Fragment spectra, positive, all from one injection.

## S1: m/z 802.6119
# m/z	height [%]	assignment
81.0699	3
95.0854	2
121.1011	2
135.1168	5	C10H15+
147.1167	3
149.1323	4
161.1322	3
175.1480	4
181.1221	3
189.1637	3
195.1381	4	C12H19O2+
203.1794	2
215.1792	6	C16H23+
221.1532	4	C14H21O2+
229.1947	3
243.2102	4
247.1686	4
261.1841	2
275.1995	2
321.2566	4	C24H33+
339.2678	11	C24H35O+
340.2712	3
355.2628	2
357.2784	100	C24H37O2+
358.2816	27
359.2847	2
375.2888	7	C24H39O3+
410.3260	5	C24H44NO4+
Tentative composition C48H84NO8+. Another ion of the same compound would help confirm this. (p = 0.89). Retention 5.0 min.

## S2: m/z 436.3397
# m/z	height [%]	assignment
60.0452	31	C2H6NO+
67.0550	40	C5H7+
69.0706	33	C5H9+
71.0863	37	C5H11+
81.0700	71	C6H9+
83.0864	30	C6H11+
93.0699	49	C7H9+
95.0855	73	C7H11+
102.0549	45	C4H8NO2+
105.0709	33	C8H9+
107.0857	47	C8H11+
109.1012	55	C8H13+
119.0859	53	C9H11+
121.1027	46
126.0232	34
133.1030	43
135.1171	52	C10H15+
136.0776	38
145.1032	30
147.1188	44
149.1342	34
159.1187	30
175.1507	35
182.0817	69	C9H12NO3+
357.2856	35
358.2823	100
359.2914	31
367.3071	30
Tentative composition C26H46NO4+. (p = 0.78). Retention 5.0 min.

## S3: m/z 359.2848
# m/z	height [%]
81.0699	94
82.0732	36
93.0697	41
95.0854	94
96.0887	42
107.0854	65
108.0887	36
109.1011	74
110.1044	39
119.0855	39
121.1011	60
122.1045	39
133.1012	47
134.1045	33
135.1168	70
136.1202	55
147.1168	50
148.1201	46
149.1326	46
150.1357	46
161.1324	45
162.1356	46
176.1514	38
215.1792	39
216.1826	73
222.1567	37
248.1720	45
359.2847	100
Fragments with one fitting formula: 149.1326 C11H17+, 147.1168 C11H15+, 135.1168 C10H15+, 133.1012 C10H13+, 121.1011 C9H13+, 119.0855 C9H11+, 109.1011 C8H13+, 107.0854 C8H11+, 95.0854 C7H11+, 93.0697 C7H9+, 81.0699 C6H9+. Retention 5.0 min.

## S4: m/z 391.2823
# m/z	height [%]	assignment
57.0703	11	C4H9+
71.0857	17	C5H11+
81.0700	12	C6H9+
95.0855	12	C7H11+
107.0855	11	C8H11+
109.1013	10	C8H13+
121.1012	10	C9H13+
133.1013	8	C10H13+
135.1169	9	C10H15+
145.1012	36	C11H13+
147.1169	14	C11H15+
149.0234	100	C8H5O3+
149.1325	17	C11H17+
150.0266	9
159.1168	13	C12H15+
161.1323	10	C12H17+
167.0339	11	C8H7O4+
199.1483	9	C15H19+
201.1641	9	C15H21+
213.1638	8	C16H21+
215.1794	14	C16H23+
309.2567	63	C23H33+ loss of CH6O4
310.2602	17
337.2520	21	C24H33O+ loss of 3 H2O
355.2630	61	C24H35O2+ loss of 2 H2O
356.2662	20
357.2785	34
373.2734	24	C24H37O3+ loss of H2O
Likely 12-Ketolithocholic acid, CC(CCC(=O)O)C1CCC2C3CCC4CC(O)CCC4(C)C3CC(=O)C12C or a close isomer (C24H38O4, [M+H]+). Class: Steroids and steroid derivatives. (p = 0.85). Retention 5.0 min.
Candidates for C24H38O4 [M+H]+, with the chance of each: 28% 12-Ketolithocholic acid, CC(CCC(=O)O)C1CCC2C3CCC4CC(O)CCC4(C)C3CC(=O)C12C; 7% 3beta-Hydroxy-11-oxo-5beta-cholan-24-oic Acid, CC(CCC(=O)O)C1CCC2C3CCC4CC(O)CCC4(C)C3C(=O)CC12C; 4% 7beta-Hydroxy-12-oxo-5beta-cholan-24-oic Acid, CC(CCC(=O)O)C1CCC2C3C(O)CC4CCCCC4(C)C3CC(=O)C12C; 3% 3alpha,7beta-Dihydroxy-5beta-chol-22-en-24-oic Acid, CC(C=CC(=O)O)C1CCC2C3C(O)CC4CC(O)CCC4(C)C3CCC12C; 58% none of these

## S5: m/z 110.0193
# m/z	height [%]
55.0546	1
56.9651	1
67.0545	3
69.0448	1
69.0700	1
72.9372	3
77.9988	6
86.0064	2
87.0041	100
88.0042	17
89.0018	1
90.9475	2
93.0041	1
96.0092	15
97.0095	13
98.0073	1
Reads as magnesium adduct ion (MgC2H4N3O+). A better scan would help confirm this. (p = 0.89). Retention 5.0 min.

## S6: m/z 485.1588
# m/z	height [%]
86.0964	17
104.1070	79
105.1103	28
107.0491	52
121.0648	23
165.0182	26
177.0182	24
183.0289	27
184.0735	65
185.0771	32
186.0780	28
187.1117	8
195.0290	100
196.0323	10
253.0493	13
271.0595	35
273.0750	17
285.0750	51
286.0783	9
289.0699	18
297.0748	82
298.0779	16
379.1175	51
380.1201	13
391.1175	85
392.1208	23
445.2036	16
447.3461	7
Fragments with one fitting formula: 104.1070 C5H14NO+, 86.0964 C5H12N+. Retention 5.1 min.

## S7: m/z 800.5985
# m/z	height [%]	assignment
81.0700	5	C6H9+
135.1169	6	C10H15+
147.1171	6	C11H15+
149.1326	4	C11H17+
159.1168	6	C12H15+
161.1323	6	C12H17+
175.1482	5	C13H19+
195.1379	4	C12H19O2+
213.1640	5	C16H21+
215.1792	5	C16H23+
221.1535	4	C14H21O2+
247.1693	5	C16H23O2+
309.2563	6	C23H33+
319.2413	6	C24H31+
337.2519	32	C24H33O+
338.2551	9
339.2675	10	C24H35O+
355.2630	100	C24H35O2+
356.2664	30
357.2784	84	C24H37O2+
358.2814	8
373.2736	64	C24H37O3+
374.2771	19
375.2876	6	C24H39O3+
391.2842	10	C24H39O4+
408.3110	48	C24H42NO4+
409.3140	13
410.3235	5
Tentative composition C48H82NO8+. Another ion of the same compound would help confirm this. (p = 0.57). Retention 5.1 min.

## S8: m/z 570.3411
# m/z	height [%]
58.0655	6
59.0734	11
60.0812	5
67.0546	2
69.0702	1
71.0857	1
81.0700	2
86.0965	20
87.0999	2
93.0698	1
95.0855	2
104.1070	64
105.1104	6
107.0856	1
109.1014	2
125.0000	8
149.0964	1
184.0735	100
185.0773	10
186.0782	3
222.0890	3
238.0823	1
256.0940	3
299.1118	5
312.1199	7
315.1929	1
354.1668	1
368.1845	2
Fragments with one fitting formula: 104.1070 C5H14NO+, 86.0965 C5H12N+, 60.0812 C3H10N+, 58.0655 C3H8N+. Ranked ion formulas (unconfirmed): C31H49NNaO7+ 0.09. Retention 5.1 min.

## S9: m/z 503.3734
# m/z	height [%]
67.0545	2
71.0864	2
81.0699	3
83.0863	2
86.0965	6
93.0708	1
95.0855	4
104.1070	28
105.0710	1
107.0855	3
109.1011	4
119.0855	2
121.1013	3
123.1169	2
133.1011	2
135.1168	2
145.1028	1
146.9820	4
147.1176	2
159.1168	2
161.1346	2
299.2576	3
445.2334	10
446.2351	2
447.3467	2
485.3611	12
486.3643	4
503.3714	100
Mass differences fit H2O to 485.3611. Fragments with one fitting formula: 159.1168 C12H15+, 147.1176 C11H15+, 135.1168 C10H15+, 133.1011 C10H13+, 123.1169 C9H15+, 121.1013 C9H13+, 119.0855 C9H11+, 109.1011 C8H13+, 107.0855 C8H11+, 105.0710 C8H9+, 104.1070 C5H14NO+, 95.0855 C7H11+, 93.0708 C7H9+, 86.0965 C5H12N+, 83.0863 C6H11+, 81.0699 C6H9+, 71.0864 C5H11+, 67.0545 C5H7+. Retention 5.1 min.

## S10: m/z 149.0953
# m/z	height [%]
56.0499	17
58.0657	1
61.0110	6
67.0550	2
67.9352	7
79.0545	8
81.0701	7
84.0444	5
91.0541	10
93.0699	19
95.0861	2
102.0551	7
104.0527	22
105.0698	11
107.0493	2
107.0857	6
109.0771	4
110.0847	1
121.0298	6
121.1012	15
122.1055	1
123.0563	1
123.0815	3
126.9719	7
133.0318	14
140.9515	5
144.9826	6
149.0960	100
The ion is C10H13O+. Retention 5.1 min.

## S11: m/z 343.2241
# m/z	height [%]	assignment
67.0545	47	C5H7+
69.0701	42	C5H9+
79.0544	32	C6H7+
81.0700	69	C6H9+
83.0856	35	C6H11+
87.0553	64
88.0394	54
91.0542	37	C7H7+
93.0699	54	C7H9+
95.0855	68	C7H11+
105.0700	35	C8H9+
107.0855	40	C8H11+
109.1012	44	C8H13+
117.0699	39	C9H9+
119.0856	45	C9H11+
121.1012	32	C9H13+
131.0857	46	C10H11+
133.0608	100
133.1013	43	C10H13+
135.1171	30	C10H15+
145.1014	33	C11H13+
147.1170	32	C11H15+
157.1014	28	C12H13+
296.2940	31
325.2152	26	C20H30NaO2+ loss of H2O
326.2330	32
327.2320	27
343.2268	29	C20H32NaO3+ (precursor)
Tentative composition C20H32NaO3+. (p = 0.70). Retention 5.1 min.

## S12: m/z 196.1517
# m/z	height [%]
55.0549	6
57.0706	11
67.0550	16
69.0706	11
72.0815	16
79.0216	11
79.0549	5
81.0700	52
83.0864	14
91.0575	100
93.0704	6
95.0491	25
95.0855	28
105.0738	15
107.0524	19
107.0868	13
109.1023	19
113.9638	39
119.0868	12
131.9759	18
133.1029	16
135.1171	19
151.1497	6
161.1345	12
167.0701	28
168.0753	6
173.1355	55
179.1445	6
No confident match or formula. Retention 5.1 min.

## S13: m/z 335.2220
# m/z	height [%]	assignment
57.0703	25	C4H9+
67.0545	25	C5H7+
69.0701	25	C5H9+
71.0858	40	C5H11+
79.0543	18	C6H7+
81.0700	51	C6H9+
85.1012	16	C6H13+
89.0597	24
93.0699	30	C7H9+
95.0855	49	C7H11+
105.0700	22	C8H9+
107.0856	26	C8H11+
109.1012	29	C8H13+
119.0856	26	C9H11+
121.1013	23	C9H13+
123.1168	18	C9H15+
126.0221	100
131.0858	20	C10H11+
133.1013	23	C10H13+
139.0758	20	C8H11O2+
145.1014	19	C11H13+
147.1168	22	C11H15+
151.1118	20	C10H15O+
271.2047	16	C19H27O+ loss of CH2O2 + H2O
299.1999	22	C20H27O2+ loss of 2 H2O
301.2156	19
317.2109	26	C20H29O3+ loss of H2O
335.2198	26	C20H31O4+ (precursor)
The ion is C20H31O4+. A better scan would help confirm this. (p = 0.97). Retention 5.1 min.
Candidates for C20H30O4 [M+H]+, with the chance of each: 6% CC1(C(=O)O)CCCC2(C)C3CC4OC(C)(C)C4(O)C=C3CCC12; 3% CC(C)C1=CC23CCC4C(C)(C(=O)O)CCCC4(C)C2CC1OO3; 3% 9,13-Epidioxy-8(14)-abieten-18-oic acid, CC(C)C12C=C3CCC4C(C)(C(=O)O)CCCC4(C)C3(CC1)OO2; 88% none of these

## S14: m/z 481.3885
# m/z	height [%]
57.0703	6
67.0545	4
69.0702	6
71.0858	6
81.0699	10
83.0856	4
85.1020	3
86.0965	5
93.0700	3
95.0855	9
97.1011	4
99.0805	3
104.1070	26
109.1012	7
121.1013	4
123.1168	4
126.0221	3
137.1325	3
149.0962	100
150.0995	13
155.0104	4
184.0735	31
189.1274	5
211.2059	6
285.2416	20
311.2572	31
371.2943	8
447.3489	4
Fragments with one fitting formula: 109.1012 C8H13+, 104.1070 C5H14NO+, 95.0855 C7H11+, 86.0965 C5H12N+, 81.0699 C6H9+, 71.0858 C5H11+, 69.0702 C5H9+, 57.0703 C4H9+. Retention 5.2 min.

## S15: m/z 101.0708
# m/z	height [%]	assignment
55.0547	3
56.0499	5	C3H6N+ loss of CH3NO
56.9652	17
58.0659	1
59.0608	100	C2H7N2+ loss of C2H2O
60.0448	35	C2H6NO+ loss of C2H3N
61.0404	1
70.0133	1
74.0603	2
79.0180	8
83.0856	2
85.0284	3
88.0231	6
89.0019	2
98.0072	2
101.0719	5	C4H9N2O+ (precursor)
Tentative composition C4H9N2O+. (p = 0.88). Retention 5.2 min.

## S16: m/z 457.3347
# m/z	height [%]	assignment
55.0547	12	C4H7+
81.0700	19	C6H9+
95.0854	34	C7H11+
107.0855	18	C8H11+
109.1012	30	C8H13+
119.0856	23	C9H11+
121.1012	20	C9H13+
133.1013	16	C10H13+
135.1169	15	C10H15+
145.1012	16	C11H13+
147.1189	16
149.0962	100	C10H13O+
149.1344	12
151.0774	12
159.1169	14	C12H15+
161.1323	19	C12H17+
165.0913	13	C10H13O2+
175.1481	20	C13H19+
177.1637	17	C13H21+
179.0702	23	C10H11O3+
185.1325	15	C14H17+
187.1483	22	C14H19+
189.1641	18	C14H21+
193.1618	13
233.1534	13	C15H21O2+
393.3157	18	C28H41O+ loss of CH2O2 + H2O
411.3259	25	C28H43O2+ loss of CH2O2
439.3199	20	C29H43O3+ loss of H2O
C29H45O4+; most likely C29H44O4 as [M+H]+. No structure assigned. (p = 0.86). Retention 5.2 min.
Candidates for C29H44O4 [M+H]+, with the chance of each: 11% 30-Norhederagenin, C=C1CCC2(C(=O)O)CCC3(C)C(=CCC4C5(C)CCC(O)C(C)(CO)C5CCC43C)C2C1; 4% CC(C)=CCCC1=C2C(CC3(C)C2CC(O)C2C4(C)CCC(O)C(C)C4CCC23C)OC1=O; 85% none of these

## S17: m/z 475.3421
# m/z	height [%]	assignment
57.0707	8	C4H9+
67.0551	8	C5H7+
69.0701	15	C5H9+
81.0700	26	C6H9+
83.0864	9	C6H11+
85.0292	8	C4H5O2+
93.0708	7	C7H9+
95.0854	28	C7H11+
107.0858	10	C8H11+
109.1012	20	C8H13+
119.0870	7
121.1013	18	C9H13+
123.1169	18	C9H15+
133.1030	8
135.1187	10
147.1185	8
149.0962	100	C10H13O+
149.1346	7
151.0774	7
161.1343	7
165.0909	25	C10H13O2+
173.1349	8
179.0705	28	C10H11O3+
195.0682	7
251.0475	9
307.1138	7
363.1701	11
447.3570	9
C29H47O5+; most likely C29H46O5 as [M+H]+. No structure assigned. (p = 0.76). Retention 5.2 min.

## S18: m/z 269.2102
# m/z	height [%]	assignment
55.0183	10	C3H3O+
55.0547	8	C4H7+
57.0703	5	C4H9+
67.0545	11	C5H7+
69.0702	6	C5H9+
79.0543	5	C6H7+
81.0700	19	C6H9+
83.0856	5	C6H11+
85.1012	10	C6H13+
93.0699	9	C7H9+
95.0855	16	C7H11+
97.1012	8	C7H13+
107.0856	8	C8H11+
109.1013	13	C8H13+
113.0961	10	C7H13O+
121.1013	13	C9H13+
123.1169	8	C9H15+
125.0963	36	C8H13O+
135.1169	9	C10H15+
141.1276	21	C9H17O+
155.1067	100	C9H15O2+
156.1100	12
205.1951	7	C15H25+ loss of CH2O2 + H2O
215.1797	5	C16H23+ loss of 3 H2O
223.2056	18	C15H27O+ loss of CH2O2
233.1900	6	C16H25O+ loss of 2 H2O
251.2003	18	C16H27O2+ loss of H2O
252.2037	5
A weak lead: FA 16:2;O, C16H28O3, [M+H]+. (p = 0.55). Retention 5.2 min.

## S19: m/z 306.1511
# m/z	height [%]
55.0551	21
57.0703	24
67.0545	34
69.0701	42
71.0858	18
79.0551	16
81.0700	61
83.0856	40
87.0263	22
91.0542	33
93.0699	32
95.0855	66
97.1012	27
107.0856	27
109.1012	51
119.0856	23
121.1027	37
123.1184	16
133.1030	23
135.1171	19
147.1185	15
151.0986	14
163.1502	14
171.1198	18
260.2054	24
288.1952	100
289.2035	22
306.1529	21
Fragments with one fitting formula: 135.1171 C10H15+, 119.0856 C9H11+, 109.1012 C8H13+, 107.0856 C8H11+, 97.1012 C7H13+, 95.0855 C7H11+, 93.0699 C7H9+, 91.0542 C7H7+, 83.0856 C6H11+, 81.0700 C6H9+, 79.0551 C6H7+, 71.0858 C5H11+, 69.0701 C5H9+, 67.0545 C5H7+, 57.0703 C4H9+, 55.0551 C4H7+. Retention 5.2 min.

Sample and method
Sample origin: Mus musculus
Mass spectrometer: Q-Exactive
Preparation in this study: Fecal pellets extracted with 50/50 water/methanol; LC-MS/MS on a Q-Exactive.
Sample metadata: dose: 6 weeks; time: collection 13; genotype: LDLR knockout; cage: 8; latitude and longitude as deposited: 32.84 N, 117.26 W; extract: 50/50 water/methanol; medium: high-fat diet; treatment: room air control; setting: On counter; material: feces
Data set: Mouse Fecal Metabolites
Accession: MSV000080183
